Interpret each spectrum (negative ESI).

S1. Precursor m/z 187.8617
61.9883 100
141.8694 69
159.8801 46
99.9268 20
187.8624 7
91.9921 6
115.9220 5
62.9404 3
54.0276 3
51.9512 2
Likely inorganic or metal-containing ion. Confidence 0.80. tR 9.8 min. CE 53.

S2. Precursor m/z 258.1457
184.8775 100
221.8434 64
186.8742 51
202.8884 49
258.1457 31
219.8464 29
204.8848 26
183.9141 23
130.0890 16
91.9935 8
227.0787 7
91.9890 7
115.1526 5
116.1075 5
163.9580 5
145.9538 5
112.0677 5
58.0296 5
Likely inorganic or metal-containing ion. Confidence 0.80. The spectrum may be mixed. tR 9.7 min. CE 53.

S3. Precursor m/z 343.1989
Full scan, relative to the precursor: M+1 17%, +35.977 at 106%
343.1996 100 C15H27N4O5- (precursor)
88.0411 48 C3H6NO2-
87.0571 37 C3H7N2O-
115.0892 27
74.0252 26 C2H4NO2-
91.9934 19
186.1266 19
200.1404 16 C9H18N3O2-
129.1050 13
101.0730 10 C4H9N2O-
199.0818 10
91.9885 10
124.9505 9
88.1062 9
96.1069 9
181.1355 9 C10H17N2O-
123.1304 8
Ion C15H27N4O5-, likely [M-H]- of C15H28N4O5; structure open. Confidence 0.85. tR 9.7 min. CE 53.
Candidates for C15H28N4O5 [M-H]-, with the chance of each: CC(C)CC(N)C(=O)NC(C)C(=O)NC(C)C(=O)NC(C)C(=O)O: 0.17 | not listed: 0.83

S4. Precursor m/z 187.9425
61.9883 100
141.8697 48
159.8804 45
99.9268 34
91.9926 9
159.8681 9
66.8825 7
Likely inorganic or metal-containing ion. Confidence 0.80. The spectrum may be mixed. tR 9.6 min. CE 53.

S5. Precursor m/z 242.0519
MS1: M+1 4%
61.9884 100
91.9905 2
Mass differences fit C6H12O6 to 61.9884. Ranked ion formulas (unconfirmed): C6H12NO9- 0.61. tR 9.8 min. CE 53.

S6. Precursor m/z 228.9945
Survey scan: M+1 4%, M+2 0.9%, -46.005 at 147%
68.9958 100 CF3-
112.9871 31
182.9897 9 C3HF6O2- (loss of CH2O2)
Best ion formula, uncertain: C4H3F6O4-. Confidence 0.84. tR 9.6 min. CE 53.

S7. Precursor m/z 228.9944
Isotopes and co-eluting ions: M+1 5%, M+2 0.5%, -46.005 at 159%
68.9959 100 CF3-
112.9870 30
182.9895 8 C3HF6O2- (loss of CH2O2)
Best ion formula, uncertain: C4H3F6O4-. Confidence 0.84. tR 10.0 min. CE 53.

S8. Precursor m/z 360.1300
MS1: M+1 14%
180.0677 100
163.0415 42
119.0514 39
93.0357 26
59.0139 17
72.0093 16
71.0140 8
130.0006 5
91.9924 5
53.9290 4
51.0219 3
Mass differences fit C6H12O6 to 180.0677. Low-mass fragments fit 72.0093 C2H2NO2-, 71.0140 C3H3O2-, 59.0139 C2H3O2-. tR 9.9 min. CE 53.

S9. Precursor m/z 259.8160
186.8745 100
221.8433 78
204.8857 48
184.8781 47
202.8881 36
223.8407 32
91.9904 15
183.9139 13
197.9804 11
Likely inorganic or metal-containing ion. Confidence 0.80. tR 9.8 min. CE 53.

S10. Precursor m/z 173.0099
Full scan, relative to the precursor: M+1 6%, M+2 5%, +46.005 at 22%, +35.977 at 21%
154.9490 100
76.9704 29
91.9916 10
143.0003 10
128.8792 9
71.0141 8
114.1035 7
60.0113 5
Low-mass fragments fit 71.0141 C3H3O2-. tR 9.6 min. CE 53.

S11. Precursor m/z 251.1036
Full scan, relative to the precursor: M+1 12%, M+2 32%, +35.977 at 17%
73.0410 100 C2H5N2O-
251.1048 38 C12H15N2O4- (precursor)
221.0938 22 C11H13N2O3- (loss of CH2O)
164.0731 21
147.0466 16
91.9910 14
195.0711 8
125.8951 7
[M-H]- of C12H16N2O4; probably Ser-phe, NC(CO)C(=O)NC(Cc1ccccc1)C(=O)O or a near isomer. Class: Carboxylic acids and derivatives. Confidence 0.87. tR 9.8 min. CE 53.
Candidates for C12H16N2O4 [M-H]-, with the chance of each: Ser-phe, NC(CO)C(=O)NC(Cc1ccccc1)C(=O)O: 0.87 | not listed: 0.13

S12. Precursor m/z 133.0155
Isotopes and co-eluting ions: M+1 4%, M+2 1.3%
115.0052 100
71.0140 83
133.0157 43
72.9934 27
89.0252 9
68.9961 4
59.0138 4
Best ion formula, uncertain: C5HN4O-. This scan alone may not settle the call. tR 9.9 min. CE 53.

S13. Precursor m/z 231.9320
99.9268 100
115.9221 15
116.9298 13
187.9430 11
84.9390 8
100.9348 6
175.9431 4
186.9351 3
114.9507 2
Likely inorganic or metal-containing ion. Confidence 0.80. tR 9.8 min. CE 53.

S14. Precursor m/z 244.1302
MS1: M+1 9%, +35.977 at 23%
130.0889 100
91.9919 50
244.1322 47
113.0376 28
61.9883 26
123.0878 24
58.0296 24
Ion formula C10H18N3O4-; adduct and structure open. Some main peaks are unassigned, so the spectrum may be mixed. tR 9.8 min. CE 53.

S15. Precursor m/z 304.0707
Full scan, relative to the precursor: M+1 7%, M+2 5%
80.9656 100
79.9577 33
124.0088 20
Reads as calcium adduct ion (CaC10H18NO7-). Confidence 0.55. tR 9.9 min. CE 53.

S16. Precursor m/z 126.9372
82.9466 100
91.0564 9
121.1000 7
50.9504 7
Likely inorganic or metal-containing ion. Confidence 0.65. tR 9.9 min. CE 53.

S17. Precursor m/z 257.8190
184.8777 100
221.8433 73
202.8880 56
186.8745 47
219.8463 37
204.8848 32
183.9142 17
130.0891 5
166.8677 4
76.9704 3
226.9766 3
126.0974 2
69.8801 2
Likely inorganic or metal-containing ion. Confidence 0.80. tR 9.8 min. CE 53.

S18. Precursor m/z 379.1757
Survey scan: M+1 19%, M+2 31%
343.1999 100 C15H27N4O5- (loss of HCl)
88.0412 58 C3H6NO2-
91.9913 37 C2H3ClNO-
87.0572 33 C3H7N2O-
129.1048 31
115.0891 30
74.0251 25 C2H4NO2-
186.1254 24 C8H16N3O2-
101.0732 19
200.1419 17
247.9723 14
83.0505 12 C5H7O-
133.0382 11
125.8295 11
127.9870 11 C3N2O4-•
65.9499 11
60.0255 10
Ion C15H28ClN4O5-, likely [M+Cl]- of C15H28N4O5; structure open. Another ion of the same compound would help confirm this. Confidence 0.80. tR 9.7 min. CE 53.

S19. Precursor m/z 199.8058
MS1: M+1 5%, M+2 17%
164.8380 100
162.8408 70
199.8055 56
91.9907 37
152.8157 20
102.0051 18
Likely inorganic or metal-containing ion. This scan alone may not settle the call. Confidence 0.74. tR 9.8 min. CE 53.

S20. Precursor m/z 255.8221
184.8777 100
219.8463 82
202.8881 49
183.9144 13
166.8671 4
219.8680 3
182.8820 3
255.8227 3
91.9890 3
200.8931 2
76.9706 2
Likely inorganic or metal-containing ion. Confidence 0.80. tR 9.8 min. CE 53.

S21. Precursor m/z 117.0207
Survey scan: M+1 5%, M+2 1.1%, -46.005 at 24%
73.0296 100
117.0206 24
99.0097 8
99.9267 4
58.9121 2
Best ion formula, uncertain: C5HN4-. Another ion of the same compound would help confirm this. tR 9.9 min. CE 53.

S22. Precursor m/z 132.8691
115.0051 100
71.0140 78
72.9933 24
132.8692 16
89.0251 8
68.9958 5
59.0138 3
Not annotated. The spectrum may be mixed. tR 9.8 min. CE 53.

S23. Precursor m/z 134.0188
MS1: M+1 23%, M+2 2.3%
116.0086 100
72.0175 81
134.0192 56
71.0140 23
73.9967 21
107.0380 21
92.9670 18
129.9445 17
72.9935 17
Best ion formula, uncertain: C5HN4O-. The selected precursor is its M+1 isotope peak. tR 10.0 min. CE 53.

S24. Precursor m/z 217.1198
130.0885 100 C6H12NO2- (loss of C3H5NO2)
187.1097 69 C8H15N2O3- (loss of CH2O)
217.1206 38 C9H17N2O4- (precursor)
91.9922 28
143.1208 13
91.9870 12
82.9701 11
[M-H]- of C9H18N2O4; a weak lead is Serylleucine, CC(C)CC(NC(=O)C(N)CO)C(=O)O or something close to it. Class: Carboxylic acids and derivatives. This scan alone may not settle the call. Confidence 0.62. The spectrum may be mixed. tR 9.7 min. CE 53.
Candidates for C9H18N2O4 [M-H]-, with the chance of each: Serylleucine, CC(C)CC(NC(=O)C(N)CO)C(=O)O: 0.32 | Ser-Ile, CCC(C)C(NC(=O)C(N)CO)C(=O)O: 0.10 | not listed: 0.58

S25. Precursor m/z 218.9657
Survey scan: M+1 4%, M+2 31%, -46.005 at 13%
68.9958 100 CF3-
154.9489 37
112.9873 20
76.9702 9
91.9918 8
141.1048 6
172.9608 6 C2ClF6- (loss of CH2O2)
182.9903 5
214.8918 4
65.0556 4
78.9644 4
Best ion formula, uncertain: C3H2ClF6O2-. This scan alone may not settle the call. Confidence 0.83. tR 9.8 min. CE 53.

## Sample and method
Acquired on: Thermo Q Exactive Orbitrap
Run type: pooled QC
Sample: sample source: Quality Control; material: Duodenum; chromatography: HILIC; Merck SeQuant ZIC-HILIC (150 x 2.1 mm, 5 µm)
Data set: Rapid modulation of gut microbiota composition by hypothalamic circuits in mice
